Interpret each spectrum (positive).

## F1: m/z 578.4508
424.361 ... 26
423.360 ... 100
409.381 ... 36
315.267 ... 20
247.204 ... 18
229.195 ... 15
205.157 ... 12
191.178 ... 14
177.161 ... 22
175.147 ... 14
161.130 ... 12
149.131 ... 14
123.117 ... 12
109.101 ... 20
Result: Ion formula probably C38H60NO3+. A better scan would help confirm this. Confidence 0.59. Elutes at 18.2 min.
Peaks: 423.360 C30H47O+ | 409.381 C30H49+ | 315.267 C22H35O+ | 247.204 C17H27O+ | 229.195 C17H25+ | 205.157 C14H21O+ | 177.161 C13H21+ | 109.101 C8H13+

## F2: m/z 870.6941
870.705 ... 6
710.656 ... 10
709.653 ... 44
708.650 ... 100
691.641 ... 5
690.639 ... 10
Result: C50H96NO10+; most likely C50H95NO10 as [M+H]+. No structure assigned. Confidence 0.78. Elutes at 18.2 min.
Peaks: 870.705 precursor | 708.650 C44H86NO5+ | 690.639 C44H84NO4+

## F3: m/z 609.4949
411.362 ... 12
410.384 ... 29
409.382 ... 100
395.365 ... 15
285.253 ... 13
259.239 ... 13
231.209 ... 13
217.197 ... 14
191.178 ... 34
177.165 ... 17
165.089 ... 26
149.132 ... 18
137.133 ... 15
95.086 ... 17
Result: Low-mass fragments fit 137.133 C10H17+, 95.086 C7H11+. Elutes at 18.2 min.

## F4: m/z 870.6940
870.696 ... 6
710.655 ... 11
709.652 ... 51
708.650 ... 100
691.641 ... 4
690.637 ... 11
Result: C50H96NO10+; most likely C50H95NO10 as [M+H]+. No structure assigned. Confidence 0.78. Elutes at 18.2 min.
Peaks: 870.696 precursor | 709.652 C48H85O3+ | 708.650 C44H86NO5+ | 690.637 C44H84NO4+

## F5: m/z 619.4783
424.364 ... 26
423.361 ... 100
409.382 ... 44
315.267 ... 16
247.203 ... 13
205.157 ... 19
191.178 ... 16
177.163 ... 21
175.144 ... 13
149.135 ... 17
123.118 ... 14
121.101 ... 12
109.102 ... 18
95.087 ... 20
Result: Low-mass fragments fit 109.102 C8H13+, 95.087 C7H11+. Elutes at 18.2 min.

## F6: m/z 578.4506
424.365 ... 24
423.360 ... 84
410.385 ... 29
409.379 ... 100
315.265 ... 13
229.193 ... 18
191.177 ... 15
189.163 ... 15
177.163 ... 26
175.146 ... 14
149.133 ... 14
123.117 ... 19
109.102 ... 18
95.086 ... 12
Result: Ion formula probably C38H60NO3+. A better scan would help confirm this. Confidence 0.71. Elutes at 18.2 min.
Peaks: 423.360 C30H47O+ | 409.379 C30H49+ | 315.265 C22H35O+ | 229.193 C17H25+ | 189.163 C14H21+ | 177.163 C13H21+ | 109.102 C8H13+ | 95.086 C7H11+

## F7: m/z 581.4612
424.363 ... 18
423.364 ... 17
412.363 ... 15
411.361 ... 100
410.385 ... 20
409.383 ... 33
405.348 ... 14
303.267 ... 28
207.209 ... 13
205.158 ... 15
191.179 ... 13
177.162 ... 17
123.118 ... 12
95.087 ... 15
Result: Low-mass fragments fit 95.087 C7H11+. Elutes at 18.2 min.

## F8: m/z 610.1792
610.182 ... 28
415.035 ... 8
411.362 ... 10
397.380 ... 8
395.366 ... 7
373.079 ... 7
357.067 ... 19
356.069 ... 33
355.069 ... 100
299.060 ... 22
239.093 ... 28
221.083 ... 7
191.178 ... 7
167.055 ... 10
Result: Reads as siloxane background ion. Confidence 0.95. Elutes at 18.3 min.

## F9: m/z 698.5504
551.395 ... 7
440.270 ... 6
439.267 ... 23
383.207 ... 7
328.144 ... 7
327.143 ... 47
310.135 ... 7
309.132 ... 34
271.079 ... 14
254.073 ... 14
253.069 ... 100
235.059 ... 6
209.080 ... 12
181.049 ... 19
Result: Ion formula probably C40H76NO8+. A better scan would help confirm this. Confidence 0.65. Elutes at 18.3 min.
Peaks: 383.207 C20H31O7+ | 327.143 C16H23O7+ | 309.132 C16H21O6+ | 271.079 C12H15O7+ | 253.069 C12H13O6+ | 235.059 C12H11O5+ | 209.080 C11H13O4+ | 181.049 C9H9O4+

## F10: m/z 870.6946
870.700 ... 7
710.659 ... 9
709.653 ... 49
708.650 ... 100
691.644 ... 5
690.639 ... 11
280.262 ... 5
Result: C50H96NO10+; most likely C50H95NO10 as [M+H]+. No structure assigned. Confidence 0.78. Elutes at 18.3 min.
Peaks: 870.700 precursor | 708.650 C44H86NO5+ | 690.639 C44H84NO4+ | 280.262 C18H34NO+

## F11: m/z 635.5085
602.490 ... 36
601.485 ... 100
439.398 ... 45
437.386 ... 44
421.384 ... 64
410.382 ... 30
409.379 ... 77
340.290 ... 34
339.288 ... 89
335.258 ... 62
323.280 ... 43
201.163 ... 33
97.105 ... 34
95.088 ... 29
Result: Unassigned. Elutes at 18.3 min.

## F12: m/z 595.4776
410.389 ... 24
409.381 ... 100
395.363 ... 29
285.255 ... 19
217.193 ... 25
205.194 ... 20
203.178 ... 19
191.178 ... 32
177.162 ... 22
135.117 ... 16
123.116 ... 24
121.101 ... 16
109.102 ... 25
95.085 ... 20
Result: Ion formula probably C39H63O4+. This ion alone may not settle the call. Confidence 0.69. Elutes at 18.3 min.
Peaks: 409.381 C30H49+ | 395.363 C29H47+ | 285.255 C21H33+ | 217.193 C16H25+ | 205.194 C15H25+ | 203.178 C15H23+ | 177.162 C13H21+ | 109.102 C8H13+ | 95.085 C7H11+

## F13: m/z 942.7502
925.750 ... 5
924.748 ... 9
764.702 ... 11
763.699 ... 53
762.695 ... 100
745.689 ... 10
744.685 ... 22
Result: Tentatively the lipid HexCer 48:2;O5 (C54H103NO11, [M+H]+). Confidence 0.72. Elutes at 18.3 min.
Peaks: 924.748 C54H102NO10+ (loss of H2O) | 763.699 C52H91O3+ | 762.695 C48H92NO5+ | 744.685 C48H90NO4+

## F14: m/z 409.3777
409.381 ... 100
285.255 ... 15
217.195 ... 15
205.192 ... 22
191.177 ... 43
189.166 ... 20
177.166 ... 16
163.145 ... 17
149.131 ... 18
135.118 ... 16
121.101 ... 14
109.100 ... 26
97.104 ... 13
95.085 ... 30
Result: Ion formula C30H49+; adduct and structure open. A better scan would help confirm this. Confidence 0.95. Elutes at 18.4 min.
Peaks: 409.381 precursor | 285.255 C21H33+ | 217.195 C16H25+ | 205.192 C15H25+ | 189.166 C14H21+ | 109.100 C8H13+ | 95.085 C7H11+

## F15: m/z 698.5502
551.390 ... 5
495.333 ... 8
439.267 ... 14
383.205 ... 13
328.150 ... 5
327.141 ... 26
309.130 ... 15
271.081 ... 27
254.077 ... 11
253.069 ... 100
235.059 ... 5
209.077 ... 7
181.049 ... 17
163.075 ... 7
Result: Ion formula probably C40H76NO8+. A better scan would help confirm this. Confidence 0.70. Elutes at 18.4 min.
Peaks: 383.205 C20H31O7+ | 327.141 C16H23O7+ | 271.081 C12H15O7+ | 253.069 C12H13O6+ | 235.059 C12H11O5+ | 181.049 C9H9O4+ | 163.075 C10H11O2+

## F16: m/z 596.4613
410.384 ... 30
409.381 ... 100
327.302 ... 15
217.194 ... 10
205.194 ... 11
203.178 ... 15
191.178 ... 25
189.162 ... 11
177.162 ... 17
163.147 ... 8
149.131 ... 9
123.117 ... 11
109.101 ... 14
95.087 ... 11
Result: Ion formula probably C38H62NO4+. A better scan would help confirm this. Confidence 0.63. Elutes at 18.4 min.
Peaks: 409.381 C30H49+ | 327.302 C24H39+ | 217.194 C16H25+ | 205.194 C15H25+ | 203.178 C15H23+ | 189.162 C14H21+ | 177.162 C13H21+ | 109.101 C8H13+ | 95.087 C7H11+

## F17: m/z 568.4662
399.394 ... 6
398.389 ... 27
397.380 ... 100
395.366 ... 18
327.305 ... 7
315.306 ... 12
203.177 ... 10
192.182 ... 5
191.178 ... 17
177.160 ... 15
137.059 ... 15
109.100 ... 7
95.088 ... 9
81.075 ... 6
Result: Ranked ion formulas (unconfirmed): C32H62N3O5+ 0.15. Elutes at 18.4 min.

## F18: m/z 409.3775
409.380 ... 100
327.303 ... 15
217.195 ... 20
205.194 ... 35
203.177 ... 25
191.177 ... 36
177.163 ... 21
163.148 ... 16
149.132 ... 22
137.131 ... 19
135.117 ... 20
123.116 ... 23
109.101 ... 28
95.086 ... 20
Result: Ion formula C30H49+; adduct and structure open. A better scan would help confirm this. Confidence 0.91. Elutes at 18.4 min.
Peaks: 409.380 precursor | 327.303 C24H39+ (loss of C6H10) | 217.195 C16H25+ | 205.194 C15H25+ | 203.177 C15H23+ | 177.163 C13H21+ | 137.131 C10H17+ | 109.101 C8H13+ | 95.086 C7H11+

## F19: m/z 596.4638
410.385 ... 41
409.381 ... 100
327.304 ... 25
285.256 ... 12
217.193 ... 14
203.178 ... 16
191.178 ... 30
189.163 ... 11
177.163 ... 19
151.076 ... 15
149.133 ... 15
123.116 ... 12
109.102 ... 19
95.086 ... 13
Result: Ion formula probably C38H62NO4+. A better scan would help confirm this. Confidence 0.73. Elutes at 18.4 min.
Peaks: 409.381 C30H49+ | 327.304 C24H39+ | 285.256 C21H33+ | 217.193 C16H25+ | 203.178 C15H23+ | 189.163 C14H21+ | 177.163 C13H21+ | 151.076 C9H11O2+ | 109.102 C8H13+ | 95.086 C7H11+

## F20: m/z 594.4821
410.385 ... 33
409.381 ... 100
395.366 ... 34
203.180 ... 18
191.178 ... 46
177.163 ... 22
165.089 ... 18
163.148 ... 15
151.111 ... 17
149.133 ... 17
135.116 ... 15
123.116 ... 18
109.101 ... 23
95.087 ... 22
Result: Ion formula probably C39H64NO3+. A better scan would help confirm this. Confidence 0.71. Elutes at 18.5 min.
Peaks: 409.381 C30H49+ | 395.366 C29H47+ | 203.180 C15H23+ | 177.163 C13H21+ | 165.089 C10H13O2+ | 151.111 C10H15O+ | 109.101 C8H13+ | 95.087 C7H11+

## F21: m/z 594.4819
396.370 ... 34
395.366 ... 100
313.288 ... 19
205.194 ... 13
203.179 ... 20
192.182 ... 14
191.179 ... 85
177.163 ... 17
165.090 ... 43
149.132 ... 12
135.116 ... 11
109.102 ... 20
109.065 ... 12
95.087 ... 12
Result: Ion formula probably C39H64NO3+. A better scan would help confirm this. Confidence 0.72. Elutes at 18.5 min.
Peaks: 395.366 C29H47+ | 313.288 C23H37+ | 205.194 C15H25+ | 203.179 C15H23+ | 177.163 C13H21+ | 165.090 C10H13O2+ | 109.102 C8H13+ | 109.065 C7H9O+ | 95.087 C7H11+

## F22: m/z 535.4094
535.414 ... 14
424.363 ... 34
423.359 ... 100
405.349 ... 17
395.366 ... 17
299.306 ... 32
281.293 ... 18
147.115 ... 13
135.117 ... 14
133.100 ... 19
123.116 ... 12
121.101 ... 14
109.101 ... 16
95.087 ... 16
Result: Low-mass fragments fit 95.087 C7H11+. Ranked ion formulas (unconfirmed): C31H55N2O5+ 0.26. Elutes at 18.5 min.

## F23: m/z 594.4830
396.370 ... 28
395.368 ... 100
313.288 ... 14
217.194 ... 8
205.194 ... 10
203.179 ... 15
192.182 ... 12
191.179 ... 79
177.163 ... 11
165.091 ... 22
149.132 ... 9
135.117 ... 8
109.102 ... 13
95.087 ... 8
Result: Ion formula probably C39H64NO3+. A better scan would help confirm this. Confidence 0.74. Elutes at 18.6 min.
Peaks: 395.368 C29H47+ | 313.288 C23H37+ | 217.194 C16H25+ | 205.194 C15H25+ | 203.179 C15H23+ | 177.163 C13H21+ | 165.091 C10H13O2+ | 109.102 C8H13+ | 95.087 C7H11+

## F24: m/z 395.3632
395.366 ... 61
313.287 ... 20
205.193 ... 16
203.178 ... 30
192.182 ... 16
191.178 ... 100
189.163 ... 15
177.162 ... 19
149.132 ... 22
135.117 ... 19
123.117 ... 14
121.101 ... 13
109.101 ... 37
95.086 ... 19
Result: Ion formula probably C29H47+. A better scan would help confirm this. Confidence 0.67. Elutes at 18.6 min.
Peaks: 395.366 precursor | 313.287 C23H37+ (loss of C6H10) | 205.193 C15H25+ | 203.178 C15H23+ | 189.163 C14H21+ | 177.162 C13H21+ | 109.101 C8H13+ | 95.086 C7H11+

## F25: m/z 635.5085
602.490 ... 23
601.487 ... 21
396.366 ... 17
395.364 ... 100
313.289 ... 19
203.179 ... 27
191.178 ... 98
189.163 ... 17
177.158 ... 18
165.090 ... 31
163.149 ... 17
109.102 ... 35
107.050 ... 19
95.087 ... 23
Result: Low-mass fragments fit 109.102 C8H13+. Elutes at 18.6 min.

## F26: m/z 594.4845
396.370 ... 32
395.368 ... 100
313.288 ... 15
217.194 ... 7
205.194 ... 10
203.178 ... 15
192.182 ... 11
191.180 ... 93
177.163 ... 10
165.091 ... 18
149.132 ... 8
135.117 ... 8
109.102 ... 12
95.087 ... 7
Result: Ion formula probably C39H64NO3+. Confidence 0.75. Elutes at 18.6 min.
Peaks: 395.368 C29H47+ | 313.288 C23H37+ | 217.194 C16H25+ | 205.194 C15H25+ | 203.178 C15H23+ | 177.163 C13H21+ | 165.091 C10H13O2+ | 109.102 C8H13+ | 95.087 C7H11+

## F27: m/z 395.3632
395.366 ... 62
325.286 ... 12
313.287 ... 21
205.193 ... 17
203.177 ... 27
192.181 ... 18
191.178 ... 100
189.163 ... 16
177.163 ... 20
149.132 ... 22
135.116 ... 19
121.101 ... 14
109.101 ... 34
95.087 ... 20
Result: Ion formula probably C29H47+. A better scan would help confirm this. Confidence 0.73. Elutes at 18.6 min.
Peaks: 395.366 precursor | 325.286 C24H37+ (loss of C5H10) | 313.287 C23H37+ (loss of C6H10) | 205.193 C15H25+ | 203.177 C15H23+ | 189.163 C14H21+ | 177.163 C13H21+ | 109.101 C8H13+ | 95.087 C7H11+

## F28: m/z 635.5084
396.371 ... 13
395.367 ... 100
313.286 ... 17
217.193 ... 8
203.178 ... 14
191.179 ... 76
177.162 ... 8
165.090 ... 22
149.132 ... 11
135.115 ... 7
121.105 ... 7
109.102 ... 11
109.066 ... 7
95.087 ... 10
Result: Low-mass fragments fit 109.102 C8H13+, 95.087 C7H11+. Elutes at 18.6 min.

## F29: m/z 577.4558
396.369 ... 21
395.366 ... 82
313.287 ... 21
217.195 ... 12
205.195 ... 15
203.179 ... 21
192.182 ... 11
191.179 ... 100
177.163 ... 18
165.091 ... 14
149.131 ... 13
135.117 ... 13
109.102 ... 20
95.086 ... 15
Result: Ion formula probably C39H61O3+. This ion alone may not settle the call. Confidence 0.57. Elutes at 18.6 min.
Peaks: 395.366 C29H47+ | 313.287 C23H37+ | 217.195 C16H25+ | 205.195 C15H25+ | 203.179 C15H23+ | 177.163 C13H21+ | 165.091 C10H13O2+ | 109.102 C8H13+ | 95.086 C7H11+

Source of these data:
Source given for the study: eudicotyledons
Instrument: Maxis II q-TOF
Preparation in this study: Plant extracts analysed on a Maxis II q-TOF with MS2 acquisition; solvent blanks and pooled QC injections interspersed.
Title: Various plant parts
